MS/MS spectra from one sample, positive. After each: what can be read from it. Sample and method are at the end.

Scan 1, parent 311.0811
strong (>30%): 108.044 [C6H6NO+] 156.011 [C6H6NO2S+ (*S(=O)(=O)c1ccc(N)cc1)] 156.077 [C6H10N3O2+ (*Nc1cc(OC)nc(OC)n1)]
medium (5-30%): 92.050 [C6H6N+ (*c1ccc(N)cc1)] 154.061 [C6H8N3O2+ (*Nc1cc(OC)nc(OC)n1)] 155.069 157.080 173.058 218.023 [C6H8N3O4S+ (*S(=O)(=O)Nc1cc(OC)nc(OC)n1)] 245.103 [C12H13N4O2+ (loss of H2O2S)] 311.081 [precursor]
weak (<5%): 93.055 109.047 110.060 127.050 141.053 157.013 230.081
Result: Likely Sulfadimethoxine, COc1cc(NS(=O)(=O)c2ccc(N)cc2)nc(OC)n1 (C12H14N4O4S, [M+H]+). Confidence 0.79. Retention 4.4 min.
Structure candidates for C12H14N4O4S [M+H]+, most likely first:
- 0.79 Sulfadimethoxine, COc1cc(NS(=O)(=O)c2ccc(N)cc2)nc(OC)n1
- 0.09 sulphamoprine, COc1cc(OC)nc(NS(=O)(=O)c2ccc(N)cc2)n1
- 0.05 Sulfadoxine, COc1ncnc(NS(=O)(=O)c2ccc(N)cc2)c1OC
- 0.07 other

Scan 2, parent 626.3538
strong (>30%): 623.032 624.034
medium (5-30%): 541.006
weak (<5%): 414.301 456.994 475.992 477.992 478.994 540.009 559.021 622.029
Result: The ion is C32H52NO11+. Some main peaks are unassigned, so the spectrum may be mixed. Retention 4.9 min.

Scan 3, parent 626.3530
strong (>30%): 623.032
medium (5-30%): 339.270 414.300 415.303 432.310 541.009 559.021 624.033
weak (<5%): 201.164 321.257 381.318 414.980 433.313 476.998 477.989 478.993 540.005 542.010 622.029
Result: Likely formula C32H51NO11 ([M+H]+, ion C32H52NO11+). Some main peaks are unassigned, so the spectrum may be mixed. Retention 5.3 min.

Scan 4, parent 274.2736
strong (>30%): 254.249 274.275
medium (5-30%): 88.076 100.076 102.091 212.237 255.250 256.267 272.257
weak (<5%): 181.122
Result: The ion is C16H36NO2+. Retention 5.9 min.

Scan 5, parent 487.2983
strong (>30%): 319.111 375.172 [C21H28O4P+]
medium (5-30%): 263.047 [C13H12O4P+] 320.114 376.174 431.233 [C25H36O4P+ (loss of C4H8)]
weak (<5%): 264.046 321.112 393.186 432.233 485.328
Result: Tentatively CC(C)(C)c1cc2c(c(C(C)(C)C)c1)OP(=O)(O)Oc1c(cc(C(C)(C)C)cc1C(C)(C)C)C2 (C29H43O4P, [M+H]+). A better scan would help confirm this. Confidence 0.52. Retention 8.2 min.
Structure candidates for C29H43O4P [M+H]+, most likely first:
- 0.52 CC(C)(C)c1cc2c(c(C(C)(C)C)c1)OP(=O)(O)Oc1c(cc(C(C)(C)C)cc1C(C)(C)C)C2
- 0.48 other

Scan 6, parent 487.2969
strong (>30%): 263.047 [C13H12O4P+] 319.110 [C17H20O4P+] 375.172 [C21H28O4P+]
medium (5-30%): 264.051 320.114 376.177 431.233 [C25H36O4P+ (loss of C4H8)]
weak (<5%): 377.177 432.237 451.299
Result: Tentatively CC(C)(C)c1cc2c(c(C(C)(C)C)c1)OP(=O)(O)Oc1c(cc(C(C)(C)C)cc1C(C)(C)C)C2 (C29H43O4P, [M+H]+). Confidence 0.53. Retention 8.2 min.
Structure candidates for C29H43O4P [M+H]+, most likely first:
- 0.53 CC(C)(C)c1cc2c(c(C(C)(C)C)c1)OP(=O)(O)Oc1c(cc(C(C)(C)C)cc1C(C)(C)C)C2
- 0.04 CC(C)(C)c1ccc2c(C(C)(C)C)c1Cc1c(C(C)(C)C)ccc(c1C(C)(C)C)OP(=O)(O)O2
- 0.04 COP1(=O)Oc2c(cc(C(C)(C)C)cc2C(C)(C)C)-c2cc(C(C)(C)C)cc(C(C)(C)C)c2O1
- 0.04 CC(C)(C)c1cc2c(c(C(C)(C)C)c1)Cc1c(cc(C(C)(C)C)cc1C(C)(C)C)OP(=O)(O)O2
- 0.35 other

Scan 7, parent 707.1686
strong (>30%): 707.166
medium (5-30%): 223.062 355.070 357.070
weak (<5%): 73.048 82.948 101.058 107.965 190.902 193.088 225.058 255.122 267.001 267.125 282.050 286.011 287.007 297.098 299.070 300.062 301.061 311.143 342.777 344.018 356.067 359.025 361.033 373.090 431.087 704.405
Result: Likely siloxane background ion. A better scan would help confirm this. Confidence 0.93. Retention 10.1 min.

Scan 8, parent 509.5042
strong (>30%): 254.248 [C16H32NO+] 282.280 [C18H36NO+]
medium (5-30%): 226.215 253.265 [C16H33N2+] 255.251 271.272 281.296 283.284 299.304 310.311 [C20H40NO+] 507.330
weak (<5%): 123.041 225.235 227.221 237.113 243.243 251.122 253.102 272.274 284.286 300.311 309.325 311.321 327.339 507.238 509.508 [precursor]
Result: Tentatively N-[2-(tetradecanoylamino)ethyl]hexadecanamide, CCCCCCCCCCCCCCCC(=O)NCCNC(=O)CCCCCCCCCCCCC or a related isomer (C32H64N2O2, [M+H]+). Class: Fatty Acyls. Confidence 0.50. Retention 11.1 min.
Structure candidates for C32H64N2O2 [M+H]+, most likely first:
- 0.50 N-[2-(tetradecanoylamino)ethyl]hexadecanamide, CCCCCCCCCCCCCCCC(=O)NCCNC(=O)CCCCCCCCCCCCC
- 0.50 other

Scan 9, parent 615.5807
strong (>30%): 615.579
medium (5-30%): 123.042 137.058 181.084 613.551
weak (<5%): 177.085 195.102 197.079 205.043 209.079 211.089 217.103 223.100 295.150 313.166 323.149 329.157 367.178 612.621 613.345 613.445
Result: The ion is C38H76N2NaO2+. Another ion of the same compound would help confirm this. Retention 11.8 min.

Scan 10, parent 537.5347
strong (>30%): 282.279 [C18H36NO+]
medium (5-30%): 281.295 [C18H37N2+] 283.283 299.306 [C18H39N2O+]
weak (<5%): 300.309 537.532 [precursor]
Result: Tentatively N-[2-(hexadecanoylamino)ethyl]hexadecanamide, CCCCCCCCCCCCCCCC(=O)NCCNC(=O)CCCCCCCCCCCCCCC or a related isomer (C34H68N2O2, [M+H]+). Confidence 0.68. Retention 11.9 min.
Structure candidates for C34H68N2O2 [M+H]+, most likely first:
- 0.68 N-[2-(hexadecanoylamino)ethyl]hexadecanamide, CCCCCCCCCCCCCCCC(=O)NCCNC(=O)CCCCCCCCCCCCCCC
- 0.32 other

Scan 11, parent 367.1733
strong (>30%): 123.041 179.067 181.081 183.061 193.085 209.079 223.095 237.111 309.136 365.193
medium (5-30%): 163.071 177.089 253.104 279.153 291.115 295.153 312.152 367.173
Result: Best ion formula, uncertain: C17H28NaO7+. The call may need more than this one scan. Retention 12.3 min.

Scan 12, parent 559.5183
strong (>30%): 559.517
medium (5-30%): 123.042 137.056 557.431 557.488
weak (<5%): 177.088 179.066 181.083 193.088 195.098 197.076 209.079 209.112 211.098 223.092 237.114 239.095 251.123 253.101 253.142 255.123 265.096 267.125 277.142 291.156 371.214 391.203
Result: The ion is C34H68N2NaO2+. Another ion of the same compound would help confirm this. Retention 12.4 min.

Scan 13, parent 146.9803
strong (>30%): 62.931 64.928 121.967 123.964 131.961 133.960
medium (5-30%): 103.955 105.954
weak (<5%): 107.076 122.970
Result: Likely inorganic or metal-containing ion. Confidence 0.80. Retention 12.8 min.

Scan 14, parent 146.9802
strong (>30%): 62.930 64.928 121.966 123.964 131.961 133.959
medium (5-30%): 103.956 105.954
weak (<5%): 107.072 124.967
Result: Likely inorganic or metal-containing ion. Confidence 0.80. Retention 12.9 min.

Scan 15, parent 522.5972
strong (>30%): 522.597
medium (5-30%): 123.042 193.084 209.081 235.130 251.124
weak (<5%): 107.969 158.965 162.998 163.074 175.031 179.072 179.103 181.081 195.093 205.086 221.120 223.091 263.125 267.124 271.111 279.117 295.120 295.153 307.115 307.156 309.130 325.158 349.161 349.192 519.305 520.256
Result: Best ion formula, uncertain: C36H76N+. Retention 12.9 min.

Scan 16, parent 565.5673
strong (>30%): 282.279 [C18H36NO+] 310.311 [C20H40NO+]
medium (5-30%): 281.297 283.283 299.306 [C18H39N2O+] 309.326 [C20H41N2+] 311.315 327.337 [C20H43N2O+] 328.340 563.383 565.564 [precursor]
weak (<5%): 195.101 197.078 284.285 300.307 312.317 563.307
Result: [M+H]+ of C36H72N2O2; probably N-[2-(hexadecanoylamino)ethyl]octadecanamide, CCCCCCCCCCCCCCCCCC(=O)NCCNC(=O)CCCCCCCCCCCCCCC or a near isomer. Confidence 0.72. Retention 13.0 min.
Structure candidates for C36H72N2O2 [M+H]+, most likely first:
- 0.72 N-[2-(hexadecanoylamino)ethyl]octadecanamide, CCCCCCCCCCCCCCCCCC(=O)NCCNC(=O)CCCCCCCCCCCCCCC
- 0.28 other

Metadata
Organism or sample type: Homo sapiens
Acquired on: maXis
Preparation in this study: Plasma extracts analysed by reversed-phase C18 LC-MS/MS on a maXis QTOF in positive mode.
Material: blood plasma
Method: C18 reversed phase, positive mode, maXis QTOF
Study: ONR - Human-Plasma - QTOF
Tags: human, plasma
